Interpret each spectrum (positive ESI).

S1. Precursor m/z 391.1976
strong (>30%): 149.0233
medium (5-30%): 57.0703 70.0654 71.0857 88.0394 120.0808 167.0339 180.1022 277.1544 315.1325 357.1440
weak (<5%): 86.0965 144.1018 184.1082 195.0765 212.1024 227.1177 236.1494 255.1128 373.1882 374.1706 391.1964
Reads as metal adduct ion. (p = 0.52). Retention time: 2.0 min.

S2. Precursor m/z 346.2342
strong (>30%): 86.0965 [C5H12N+] 187.1438 [C9H19N2O2+] 215.1393 [C10H19N2O3+]
medium (5-30%): 72.0810 [C4H10N+] 74.0602 [C3H8NO+] 84.0444 [C4H6NO+] 87.0997 89.0597 [C4H9O2+] 132.1018 [C6H14NO2+] 142.1226 [C8H16NO+] 152.1073 [C9H14NO+] 186.1678 233.1496 [C10H21N2O4+] 250.1435 [C14H20NO3+ loss of C2H12N2O2] 285.0397 317.1932 339.0502
weak (<5%): 70.0653 [C4H8N+] 101.0595 [C5H9O2+] 130.0860 [C6H12NO2+] 185.1647 270.2065 [C15H28NO3+ loss of CH4N2O2]
Tentatively Thr-Leu-Ile, CCC(C)C(NC(=O)C(CC(C)C)NC(=O)C(N)C(C)O)C(=O)O or a related isomer (C16H31N3O5, [M+H]+). (p = 0.51). Retention time: 2.0 min.

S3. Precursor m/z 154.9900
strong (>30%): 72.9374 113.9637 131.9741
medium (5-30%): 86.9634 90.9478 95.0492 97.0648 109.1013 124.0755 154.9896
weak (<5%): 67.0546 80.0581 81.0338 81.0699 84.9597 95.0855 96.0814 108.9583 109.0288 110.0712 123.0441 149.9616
Reads as inorganic or metal-containing ion. (p = 0.80). Retention time: 2.0 min.

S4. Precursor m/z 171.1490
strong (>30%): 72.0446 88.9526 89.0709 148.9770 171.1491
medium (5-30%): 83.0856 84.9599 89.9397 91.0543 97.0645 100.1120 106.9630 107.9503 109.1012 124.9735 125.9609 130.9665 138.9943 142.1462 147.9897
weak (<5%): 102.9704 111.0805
Likely formula C9H18N2O ([M+H]+, ion C9H19N2O+). Some main peaks are unassigned, so the spectrum may be mixed. Retention time: 2.0 min.

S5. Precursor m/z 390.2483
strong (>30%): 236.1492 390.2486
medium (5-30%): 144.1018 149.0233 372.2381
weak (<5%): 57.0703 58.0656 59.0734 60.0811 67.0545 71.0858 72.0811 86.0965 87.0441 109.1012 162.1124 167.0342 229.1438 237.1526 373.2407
Mass differences fit H2O to 372.2381. Candidate ion formulas, none certain: C19H36NO7+, score 0.84. If right, neutral C19H35NO7, [M+H]+. Assuming C19H36NO7+: fragments: 372.2381 C19H34NO6+, 236.1492 C10H22NO5+, 162.1124 C7H16NO3+, 149.0233 C8H5O3+, 144.1018 C7H14NO2+, 58.0656 C3H8N+. Retention time: 2.1 min.

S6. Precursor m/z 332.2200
strong (>30%): 86.0965 [C5H12N+] 146.1175 [C7H16NO2+] 149.0597 [C9H9O2+] 159.1128 194.1175 [C11H16NO2+]
medium (5-30%): 72.0810 [C4H10N+] 84.0445 [C4H6NO+] 158.0601 [C10H8NO+] 173.1284 175.0867 187.1075 219.0764 233.1496 297.0747 332.2169
weak (<5%): 69.0701 [C5H9+] 114.0912 202.0078 202.0491 240.0231 258.1691 288.1692
Best ion formula, uncertain: C20H30NO3+. The call may need more than this one scan. (p = 0.63). Retention time: 2.1 min.

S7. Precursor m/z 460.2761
strong (>30%): 73.0286 [C3H5O2+] 86.0964 87.0441 [C4H7O2+] 89.0597 [C4H9O2+] 133.0859 [C6H13O3+] 236.1490 [C10H22NO5+] 429.1720
medium (5-30%): 59.0496 [C3H7O+] 70.0654 72.0811 131.0704 [C6H11O3+] 144.1021 177.1117 [C8H17O4+] 198.1851 [C12H24NO+] 212.1277 [C11H18NO3+] 285.0383 363.0087 381.0147 381.0540 442.2427
weak (<5%): 117.0546 [C5H9O3+] 215.1402
The ion is C19H42NO11+. Likely class: Carboxylic acids and derivatives. A better scan would help confirm this. (p = 0.93). Retention time: 2.1 min.

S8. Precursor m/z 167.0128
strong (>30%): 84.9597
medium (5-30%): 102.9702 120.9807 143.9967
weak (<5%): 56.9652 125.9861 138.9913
Reads as inorganic or metal-containing ion. (p = 0.80). Retention time: 2.1 min.

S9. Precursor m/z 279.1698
strong (>30%): 72.0810 [C4H10N+] 120.0807 [C8H10N+] 180.1018 [C10H14NO2+ loss of C5H9NO]
medium (5-30%): 132.1019 [C6H14NO2+] 219.1492 [C13H19N2O+ loss of C2H4O2] 279.1697 [precursor]
weak (<5%): 55.0547 80.9481 121.0645 121.0841 135.0804 149.0235 151.0749 163.0752 181.1049 189.1110 215.0588 219.0569 227.1279 245.1381
Tentatively COC(=O)C(Cc1ccccc1)NC(=O)C(N)C(C)C or a related isomer (C15H22N2O3, [M+H]+). Likely class: Carboxylic acids and derivatives. (p = 0.59). Retention time: 2.2 min.
Structure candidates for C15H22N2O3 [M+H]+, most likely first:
COC(=O)C(Cc1ccccc1)NC(=O)C(N)C(C)C: 0.59
methyl 2-(2-aminopentanoylamino)-3-phenylpropanoate, CCCC(N)C(=O)NC(Cc1ccccc1)C(=O)OC: 0.08
other: 0.33

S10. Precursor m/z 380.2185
strong (>30%): 86.0965 [C5H12N+] 120.0807 [C8H10N+] 136.0757 [C8H10NO+] 176.1069 [C11H14NO+] 221.1285 [C12H17N2O2+] 249.1230 [C13H17N2O3+]
medium (5-30%): 74.0603 [C3H8NO+] 98.0602 [C5H8NO+] 132.1020 [C6H14NO2+] 146.1174 [C7H16NO2+] 159.0915 [C10H11N2+] 186.0910 [C12H12NO+] 187.1437 [C9H19N2O2+] 190.0528 207.1129 [C11H15N2O2+] 215.1398 [C10H19N2O3+] 231.1125 [C13H15N2O2+] 233.1496 [C10H21N2O4+] 235.1071 [C12H15N2O3+] 285.0405 362.2093 [C19H28N3O4+ loss of H2O]
weak (<5%): 197.1288 [C10H17N2O2+]
Tentatively Phe-Leu-Thr, CC(C)CC(NC(=O)C(N)Cc1ccccc1)C(=O)NC(C(=O)O)C(C)O or a related isomer (C19H29N3O5, [M+H]+). (p = 0.52). Retention time: 2.2 min.

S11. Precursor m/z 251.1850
strong (>30%): 59.0496 [C3H7O+]
medium (5-30%): 57.0340 [C3H5O+] 80.9479 117.0910 [C6H13O2+]
weak (<5%): 87.0440 90.9225 95.0856 99.0800 109.0283 120.0806 159.0023 195.0656 233.0448 234.1491 251.1837 [precursor]
Tentatively Tetrapropylene glycol, CC(O)COC(C)COC(C)COC(C)CO (C12H26O5, [M+H]+). Likely class: Organooxygen compounds. (p = 0.52). Retention time: 2.2 min.
Structure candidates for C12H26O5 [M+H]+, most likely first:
Tetrapropylene glycol, CC(O)COC(C)COC(C)COC(C)CO: 0.52
CC(O)COCC(C)OC(C)COCC(C)O: 0.07
1-[2-[2-(2-hydroxypropoxy)propoxy]propoxy]propan-2-ol, CC(O)COCC(C)OCC(C)OCC(C)O: 0.06
3-[3-[3-(3-hydroxypropoxy)propoxy]propoxy]propan-1-ol, OCCCOCCCOCCCOCCCO: 0.04
other: 0.31

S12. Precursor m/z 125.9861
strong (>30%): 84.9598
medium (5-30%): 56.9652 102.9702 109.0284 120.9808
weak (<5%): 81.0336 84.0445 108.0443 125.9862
Likely calcium adduct ion: CaC3H4NO2+. (p = 0.65). Retention time: 2.2 min.

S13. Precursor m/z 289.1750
strong (>30%): 74.0603 [C3H8NO+] 85.0397 [C3H5N2O+] 86.0964 [C5H12N+] 104.0706 [C4H10NO2+] 146.1175 [C7H16NO2+] 289.1748 [precursor]
medium (5-30%): 61.0401 70.0654 [C4H8N+] 81.0700 [C6H9+] 83.0856 [C6H11+] 90.9767 109.1012 [C8H13+] 133.1014 [C10H13+] 137.0966 [C9H13O+] 173.1175 [C9H17O3+] 196.1334 [C11H18NO2+ loss of C2H7NO3] 197.0125 210.1491 [C12H20NO2+ loss of CH5NO3] 214.1439 [C11H20NO3+ loss of C2H5NO2] 228.1605 [C12H22NO3+ loss of CH3NO2] 242.1745 242.9080
Best ion formula, uncertain: C13H25N2O5+. Likely class: Carboxylic acids and derivatives. (p = 0.62). Retention time: 2.2 min.
Structure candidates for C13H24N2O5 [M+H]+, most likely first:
CCC(CC(=O)NO)C(=O)NC(CC(C)C)C(=O)OC: 0.14
CCC(C)C(NC(=O)C(NC(C)=O)C(C)O)C(=O)OC (in silico): 0.03
other: 0.83

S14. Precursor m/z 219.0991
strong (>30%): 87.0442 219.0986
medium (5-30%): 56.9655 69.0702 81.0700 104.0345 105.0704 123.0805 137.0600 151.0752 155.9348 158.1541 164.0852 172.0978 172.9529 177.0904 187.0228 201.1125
Fragments with one fitting formula: 105.0704 C8H9+, 104.0345 C3H6NO3+, 87.0442 C4H7O2+, 81.0700 C6H9+, 69.0702 C5H9+. Retention time: 2.2 min.

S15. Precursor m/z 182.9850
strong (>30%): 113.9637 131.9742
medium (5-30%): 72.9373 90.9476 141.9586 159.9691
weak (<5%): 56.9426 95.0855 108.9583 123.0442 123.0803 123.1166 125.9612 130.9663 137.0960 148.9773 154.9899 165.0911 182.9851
Reads as inorganic or metal-containing ion. (p = 0.80). Retention time: 2.3 min.

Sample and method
Source given for the study: environmental samples
Acquired on: Q Exactive
Preparation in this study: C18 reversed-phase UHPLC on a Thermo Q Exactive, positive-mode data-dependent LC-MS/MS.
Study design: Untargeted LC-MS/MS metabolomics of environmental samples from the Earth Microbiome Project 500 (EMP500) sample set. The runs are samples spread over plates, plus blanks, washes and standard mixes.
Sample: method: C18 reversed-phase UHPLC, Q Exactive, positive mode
Study: EMP 500 Metabolomics
Repository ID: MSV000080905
